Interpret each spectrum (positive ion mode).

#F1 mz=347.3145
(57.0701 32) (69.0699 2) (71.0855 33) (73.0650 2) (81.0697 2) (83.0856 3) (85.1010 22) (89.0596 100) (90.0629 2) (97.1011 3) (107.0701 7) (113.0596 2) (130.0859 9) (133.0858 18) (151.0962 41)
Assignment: Likely 2-[2-(2-tetradecoxyethoxy)ethoxy]ethanol, CCCCCCCCCCCCCCOCCOCCOCCO or a close isomer (C20H42O4, [M+H]+). Likely class: Organooxygen compounds. Confidence 0.71. Observed at 7.6 min.
Peak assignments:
  57.0701 = C4H9+
  71.0855 = C5H11+
  85.1010 = C6H13+
  107.0701 = C4H11O3+
  151.0962 = C6H15O4+ loss of C14H28
Structure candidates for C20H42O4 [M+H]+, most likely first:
  2-[2-(2-tetradecoxyethoxy)ethoxy]ethanol, CCCCCCCCCCCCCCOCCOCCOCCO: 0.71
  not listed: 0.29

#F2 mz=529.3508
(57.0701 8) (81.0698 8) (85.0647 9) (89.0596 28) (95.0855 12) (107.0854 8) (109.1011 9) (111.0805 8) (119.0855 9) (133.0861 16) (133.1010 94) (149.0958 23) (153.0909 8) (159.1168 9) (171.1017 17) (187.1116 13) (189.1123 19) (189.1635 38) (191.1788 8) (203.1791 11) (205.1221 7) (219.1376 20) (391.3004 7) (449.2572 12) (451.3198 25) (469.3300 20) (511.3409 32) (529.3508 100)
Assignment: Precursor loses H2O to 511.3409, C2H4O2 to 469.3300. Small ions: 171.1017 C9H15O3+, 159.1168 C12H15+, 153.0909 C9H13O2+, 149.0958 C10H13O+, 133.1010 C10H13+, 133.0861 C6H13O3+, 119.0855 C9H11+, 111.0805 C7H11O+, 109.1011 C8H13+, 107.0854 C8H11+, 95.0855 C7H11+, 89.0596 C4H9O2+, 85.0647 C5H9O+, 81.0698 C6H9+, 57.0701 C4H9+. Often a marker: 133.0861 (polyethylene glycol unit), 89.0596 (polyethylene glycol unit); isomers are possible. Observed at 7.6 min.

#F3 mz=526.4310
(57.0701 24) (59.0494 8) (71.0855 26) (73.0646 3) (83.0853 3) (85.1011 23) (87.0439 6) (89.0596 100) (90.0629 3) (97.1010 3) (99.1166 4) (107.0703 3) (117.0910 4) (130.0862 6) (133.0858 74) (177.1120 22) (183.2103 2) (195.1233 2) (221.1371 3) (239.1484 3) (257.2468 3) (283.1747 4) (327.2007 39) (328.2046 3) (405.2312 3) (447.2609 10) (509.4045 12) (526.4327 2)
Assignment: [M+NH4]+ of C27H56O8; a weak lead is CCCCCCCCCCCCCOCCOCCOCCOCCOCCOCCOCCO or something close to it. Likely class: Organooxygen compounds. Confidence 0.68. Observed at 7.6 min.
Peak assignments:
  57.0701 = C4H9+
  59.0494 = C3H7O+
  71.0855 = C5H11+
  85.1011 = C6H13+
  87.0439 = C4H7O2+
  327.2007 = C14H31O8+ loss of C13H29N
  509.4045 = C27H57O8+ loss of NH3
  526.4327 = C27H60NO8+ (precursor)
Structure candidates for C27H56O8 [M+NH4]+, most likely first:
  CCCCCCCCCCCCCOCCOCCOCCOCCOCCOCCOCCO: 0.68
  CC(C)CCCCCCCCCCOCCOCCOCCOCCOCCOCCOCCO: 0.04
  not listed: 0.28

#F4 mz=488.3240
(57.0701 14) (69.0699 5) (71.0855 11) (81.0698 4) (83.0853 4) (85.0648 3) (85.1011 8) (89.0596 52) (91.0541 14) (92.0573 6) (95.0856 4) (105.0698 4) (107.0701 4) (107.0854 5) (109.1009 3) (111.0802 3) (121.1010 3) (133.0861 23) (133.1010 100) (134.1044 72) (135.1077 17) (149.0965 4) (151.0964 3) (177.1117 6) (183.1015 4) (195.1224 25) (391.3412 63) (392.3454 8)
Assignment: [M+NH4]+ of C22H46O8S; a weak lead is CCCCCCCCCCCCCCOCCOCCOCCOCCOS(=O)(=O)O or something close to it. Confidence 0.56. Observed at 7.6 min.
Peak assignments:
  57.0701 = C4H9+
  69.0699 = C5H9+
  71.0855 = C5H11+
  81.0698 = C6H9+
  85.1011 = C6H13+
  89.0596 = C4H9O2+
  91.0541 = C7H7+
  95.0856 = C7H11+
  105.0698 = C8H9+
  107.0701 = C4H11O3+
  107.0854 = C8H11+
  133.0861 = C6H13O3+
  133.1010 = C10H13+
  177.1117 = C8H17O4+
  195.1224 = C8H19O5+
  391.3412 = C22H47O5+ loss of H3NO3S
Structure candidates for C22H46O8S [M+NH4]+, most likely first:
  CCCCCCCCCCCCCCOCCOCCOCCOCCOS(=O)(=O)O: 0.56
  not listed: 0.44

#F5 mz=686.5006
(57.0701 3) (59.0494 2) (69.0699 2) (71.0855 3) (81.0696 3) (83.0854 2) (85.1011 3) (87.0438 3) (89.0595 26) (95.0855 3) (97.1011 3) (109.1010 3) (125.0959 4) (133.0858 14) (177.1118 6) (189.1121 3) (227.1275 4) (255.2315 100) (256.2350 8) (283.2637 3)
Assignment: [M+NH4]+ of C34H68O12; a weak lead is CCCCCCCCCCCCCC(=O)OCCOCCOCCOCCOCCOCCOCCOCCOCCOCCO or something close to it. Confidence 0.64. Observed at 7.6 min.
Peak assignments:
  89.0595 = C4H9O2+
  125.0959 = C8H13O+
  133.0858 = C6H13O3+
  177.1118 = C8H17O4+
  227.1275 = C12H19O4+
  255.2315 = C16H31O2+
Structure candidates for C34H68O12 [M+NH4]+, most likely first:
  CCCCCCCCCCCCCC(=O)OCCOCCOCCOCCOCCOCCOCCOCCOCCOCCO: 0.64
  not listed: 0.36

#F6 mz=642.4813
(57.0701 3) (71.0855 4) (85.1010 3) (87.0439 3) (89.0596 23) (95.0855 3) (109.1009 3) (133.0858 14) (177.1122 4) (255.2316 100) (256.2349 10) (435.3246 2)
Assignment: Small ions: 133.0858 C6H13O3+, 89.0596 C4H9O2+. Often a marker: 89.0596 (polyethylene glycol unit); isomers are possible. Observed at 7.6 min.

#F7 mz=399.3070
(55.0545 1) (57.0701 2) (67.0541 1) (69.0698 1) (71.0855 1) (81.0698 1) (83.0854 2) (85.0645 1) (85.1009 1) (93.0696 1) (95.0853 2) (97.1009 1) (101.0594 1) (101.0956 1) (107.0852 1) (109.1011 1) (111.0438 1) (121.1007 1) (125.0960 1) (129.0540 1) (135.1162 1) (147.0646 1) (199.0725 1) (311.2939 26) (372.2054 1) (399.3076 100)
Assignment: Tentative composition C21H44NaO5+. A better scan would help confirm this. Confidence 0.70. Observed at 7.6 min.
Peak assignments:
  57.0701 = C4H9+
  71.0855 = C5H11+
  81.0698 = C6H9+
  83.0854 = C6H11+
  95.0853 = C7H11+
  109.1011 = C8H13+
  311.2939 = C20H39O2+ loss of CH5NaO3
  399.3076 = C21H44NaO5+ (precursor)

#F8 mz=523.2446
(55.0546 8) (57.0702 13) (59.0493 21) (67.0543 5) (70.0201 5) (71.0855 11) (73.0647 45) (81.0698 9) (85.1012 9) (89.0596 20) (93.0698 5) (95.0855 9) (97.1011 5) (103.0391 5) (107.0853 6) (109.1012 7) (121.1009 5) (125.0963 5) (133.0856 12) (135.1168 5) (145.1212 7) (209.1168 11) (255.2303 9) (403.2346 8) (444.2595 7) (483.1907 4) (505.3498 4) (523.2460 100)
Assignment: Tentative composition C29H40KO6+. Another ion of the same compound would help confirm this. Confidence 0.52. Observed at 7.6 min.
Peak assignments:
  55.0546 = C4H7+
  57.0702 = C4H9+
  59.0493 = C3H7O+
  67.0543 = C5H7+
  71.0855 = C5H11+
  73.0647 = C4H9O+
  81.0698 = C6H9+
  85.1012 = C6H13+
  93.0698 = C7H9+
  95.0855 = C7H11+
  97.1011 = C7H13+
  103.0391 = C4H7O3+
  107.0853 = C8H11+
  109.1012 = C8H13+
  121.1009 = C9H13+
  125.0963 = C8H13O+
  135.1168 = C10H15+
  145.1212 = C8H17O2+
  209.1168 = C12H17O3+
  523.2460 = C29H40KO6+ (precursor)

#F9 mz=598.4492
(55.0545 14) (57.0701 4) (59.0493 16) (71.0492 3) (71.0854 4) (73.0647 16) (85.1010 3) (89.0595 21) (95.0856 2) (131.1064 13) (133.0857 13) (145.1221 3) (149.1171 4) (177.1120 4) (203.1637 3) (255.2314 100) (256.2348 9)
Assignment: Likely CCCCCCCCCCCCCC(=O)OCCOCCOCCOCCOCCOCCOCCOCCO or a close isomer (C30H60O10, [M+NH4]+). Likely class: Fatty Acyls. Confidence 0.71. Observed at 7.7 min.
Peak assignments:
  55.0545 = C4H7+
  57.0701 = C4H9+
  59.0493 = C3H7O+
  71.0854 = C5H11+
  73.0647 = C4H9O+
  89.0595 = C4H9O2+
  131.1064 = C7H15O2+
  133.0857 = C6H13O3+
  177.1120 = C8H17O4+
  255.2314 = C16H31O2+
Structure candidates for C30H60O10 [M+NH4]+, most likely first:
  CCCCCCCCCCCCCC(=O)OCCOCCOCCOCCOCCOCCOCCOCCO: 0.71
  not listed: 0.29

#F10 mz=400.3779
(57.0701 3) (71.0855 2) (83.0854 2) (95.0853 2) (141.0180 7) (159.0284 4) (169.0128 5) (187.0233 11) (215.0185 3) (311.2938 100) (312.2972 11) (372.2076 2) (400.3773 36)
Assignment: Ion C24H50NO3+, likely [M]+ of C24H50NO3; structure open. Confidence 0.80. Observed at 7.7 min.
Peak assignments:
  311.2938 = C20H39O2+ loss of C4H11NO
  400.3773 = C24H50NO3+ (precursor)
Structure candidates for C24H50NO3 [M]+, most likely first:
  2-hydroxyethyl-dimethyl-(2-octadecanoyloxyethyl)azanium, CCCCCCCCCCCCCCCCCC(=O)OCC[N+](C)(C)CCO: 0.44
  not listed: 0.56

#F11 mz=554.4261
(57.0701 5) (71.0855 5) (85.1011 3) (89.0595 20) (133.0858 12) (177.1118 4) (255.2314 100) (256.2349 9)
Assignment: [M+NH4]+ of C28H56O9; a weak lead is CCCCCCCCCCCCCC(=O)OCCOCCOCCOCCOCCOCCOCCO or something close to it. Likely class: Fatty Acyls. Confidence 0.70. Observed at 7.7 min.
Peak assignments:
  57.0701 = C4H9+
  71.0855 = C5H11+
  89.0595 = C4H9O2+
  133.0858 = C6H13O3+
  255.2314 = C16H31O2+
Structure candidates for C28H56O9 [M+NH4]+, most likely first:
  CCCCCCCCCCCCCC(=O)OCCOCCOCCOCCOCCOCCOCCO: 0.70
  not listed: 0.30

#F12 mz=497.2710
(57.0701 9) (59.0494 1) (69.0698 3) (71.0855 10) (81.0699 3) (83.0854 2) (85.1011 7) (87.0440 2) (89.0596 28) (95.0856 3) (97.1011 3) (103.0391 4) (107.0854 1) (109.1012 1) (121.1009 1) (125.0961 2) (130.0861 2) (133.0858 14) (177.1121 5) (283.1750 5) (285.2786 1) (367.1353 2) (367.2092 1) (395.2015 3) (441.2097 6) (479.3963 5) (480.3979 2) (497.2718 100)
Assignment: Ion C24H42NaO9+, likely [M+Na]+ of C24H42O9; structure open. A better scan would help confirm this. Confidence 0.84. Observed at 7.7 min.
Peak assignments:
  57.0701 = C4H9+
  59.0494 = C3H7O+
  69.0698 = C5H9+
  71.0855 = C5H11+
  81.0699 = C6H9+
  83.0854 = C6H11+
  85.1011 = C6H13+
  87.0440 = C4H7O2+
  89.0596 = C4H9O2+
  95.0856 = C7H11+
  97.1011 = C7H13+
  103.0391 = C4H7O3+
  107.0854 = C8H11+
  109.1012 = C8H13+
  121.1009 = C9H13+
  125.0961 = C8H13O+
  133.0858 = C6H13O3+
  177.1121 = C8H17O4+
  283.1750 = C12H27O7+
  285.2786 = C18H37O2+
  367.1353 = C16H24NaO8+ loss of C8H18O
  367.2092 = C18H32NaO6+ loss of C6H10O3
  441.2097 = C20H34NaO9+ loss of C4H8
  497.2718 = C24H42NaO9+ (precursor)

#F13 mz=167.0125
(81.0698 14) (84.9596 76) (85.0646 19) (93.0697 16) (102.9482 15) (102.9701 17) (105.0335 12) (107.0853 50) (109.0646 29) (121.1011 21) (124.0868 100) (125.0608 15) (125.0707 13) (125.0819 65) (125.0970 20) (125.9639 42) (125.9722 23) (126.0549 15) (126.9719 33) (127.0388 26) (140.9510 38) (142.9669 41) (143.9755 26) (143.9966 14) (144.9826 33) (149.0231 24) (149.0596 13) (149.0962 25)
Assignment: Reads as inorganic or metal-containing ion. A better scan would help confirm this. Confidence 0.78. Observed at 7.7 min.

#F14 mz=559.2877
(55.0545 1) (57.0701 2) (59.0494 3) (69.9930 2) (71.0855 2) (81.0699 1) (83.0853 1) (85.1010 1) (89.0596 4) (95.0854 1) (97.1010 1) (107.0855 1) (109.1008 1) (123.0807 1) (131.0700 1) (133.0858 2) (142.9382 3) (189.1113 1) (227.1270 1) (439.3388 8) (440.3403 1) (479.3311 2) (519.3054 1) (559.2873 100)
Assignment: Precursor loses SO3 to 479.3311. Small ions: 133.0858 C6H13O3+, 131.0700 C6H11O3+, 123.0807 C8H11O+, 109.1008 C8H13+, 107.0855 C8H11+, 97.1010 C7H13+, 95.0854 C7H11+, 89.0596 C4H9O2+, 85.1010 C6H13+, 83.0853 C6H11+, 81.0699 C6H9+, 71.0855 C5H11+, 59.0494 C3H7O+, 57.0701 C4H9+, 55.0545 C4H7+. Often a marker: 133.0858 (polyethylene glycol unit), 89.0596 (polyethylene glycol unit); isomers are possible. Observed at 7.7 min.

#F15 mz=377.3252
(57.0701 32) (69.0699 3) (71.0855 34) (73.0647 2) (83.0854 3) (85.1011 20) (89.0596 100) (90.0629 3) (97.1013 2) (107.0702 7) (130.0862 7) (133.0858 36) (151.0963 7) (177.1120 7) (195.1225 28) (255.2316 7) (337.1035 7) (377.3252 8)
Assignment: [M+H]+ of C21H44O5; a weak lead is 2-[2-[2-(2-tridecoxyethoxy)ethoxy]ethoxy]ethanol, CCCCCCCCCCCCCOCCOCCOCCOCCO or something close to it. Likely class: Organooxygen compounds. Confidence 0.58. Observed at 7.7 min.
Peak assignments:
  57.0701 = C4H9+
  71.0855 = C5H11+
  85.1011 = C6H13+
  107.0702 = C4H11O3+
  151.0963 = C6H15O4+
  195.1225 = C8H19O5+ loss of C13H26
  377.3252 = C21H45O5+ (precursor)
Structure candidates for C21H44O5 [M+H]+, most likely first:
  2-[2-[2-(2-tridecoxyethoxy)ethoxy]ethoxy]ethanol, CCCCCCCCCCCCCOCCOCCOCCOCCO: 0.58
  not listed: 0.42

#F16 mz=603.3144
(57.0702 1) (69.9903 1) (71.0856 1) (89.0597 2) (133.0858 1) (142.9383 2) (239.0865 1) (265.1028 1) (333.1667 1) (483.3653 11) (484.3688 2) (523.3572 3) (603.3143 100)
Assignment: Precursor loses SO3 to 523.3572. Small ions: 133.0858 C6H13O3+, 89.0597 C4H9O2+, 71.0856 C5H11+, 57.0702 C4H9+. Observed at 7.7 min.

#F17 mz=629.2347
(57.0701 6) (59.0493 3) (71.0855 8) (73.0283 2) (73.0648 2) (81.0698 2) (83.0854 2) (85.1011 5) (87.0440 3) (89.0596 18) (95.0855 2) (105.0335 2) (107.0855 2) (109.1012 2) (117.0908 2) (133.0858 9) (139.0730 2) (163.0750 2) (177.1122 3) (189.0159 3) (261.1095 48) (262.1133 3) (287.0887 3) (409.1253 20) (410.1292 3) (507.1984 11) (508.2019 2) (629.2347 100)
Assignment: Ion C34H38NaO10+, likely [M+Na]+ of C34H38O10; structure open. Confidence 0.81. Observed at 7.7 min.
Peak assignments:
  57.0701 = C4H9+
  59.0493 = C3H7O+
  71.0855 = C5H11+
  73.0648 = C4H9O+
  81.0698 = C6H9+
  83.0854 = C6H11+
  85.1011 = C6H13+
  87.0440 = C4H7O2+
  95.0855 = C7H11+
  117.0908 = C6H13O2+
  189.0159 = C8H6NaO4+
  261.1095 = C13H18NaO4+
  287.0887 = C14H16NaO5+
  409.1253 = C21H22NaO7+
  507.1984 = C27H32NaO8+ loss of C7H6O2
  629.2347 = C34H38NaO10+ (precursor)

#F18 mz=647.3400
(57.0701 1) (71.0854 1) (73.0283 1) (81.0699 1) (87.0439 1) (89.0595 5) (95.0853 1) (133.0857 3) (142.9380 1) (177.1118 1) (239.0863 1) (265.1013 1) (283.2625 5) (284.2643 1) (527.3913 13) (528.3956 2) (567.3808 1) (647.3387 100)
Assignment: Small ions: 133.0857 C6H13O3+, 89.0595 C4H9O2+, 87.0439 C4H7O2+. Often a marker: 133.0857 (polyethylene glycol unit), 89.0595 (polyethylene glycol unit); isomers are possible. Observed at 7.7 min.

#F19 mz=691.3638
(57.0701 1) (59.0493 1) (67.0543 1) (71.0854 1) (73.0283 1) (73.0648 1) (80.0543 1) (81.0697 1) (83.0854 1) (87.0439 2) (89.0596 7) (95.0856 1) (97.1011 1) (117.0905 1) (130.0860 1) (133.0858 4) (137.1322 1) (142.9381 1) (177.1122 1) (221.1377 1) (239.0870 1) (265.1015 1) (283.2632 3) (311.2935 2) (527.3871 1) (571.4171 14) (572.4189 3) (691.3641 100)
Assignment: Small ions: 133.0858 C6H13O3+, 95.0856 C7H11+, 89.0596 C4H9O2+, 87.0439 C4H7O2+, 81.0697 C6H9+, 73.0648 C4H9O+, 73.0283 C3H5O2+, 57.0701 C4H9+. Often a marker: 133.0858 (polyethylene glycol unit), 89.0596 (polyethylene glycol unit); isomers are possible. Observed at 7.7 min.

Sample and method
Source given for the study: built environment
MS platform: Q Exactive
Method: C18 positive ESI Q Exactive Plus
Extract: 50% ethanol
Material: metal surface swab
Setting: office building
Surface location: elevator_callButton
Project: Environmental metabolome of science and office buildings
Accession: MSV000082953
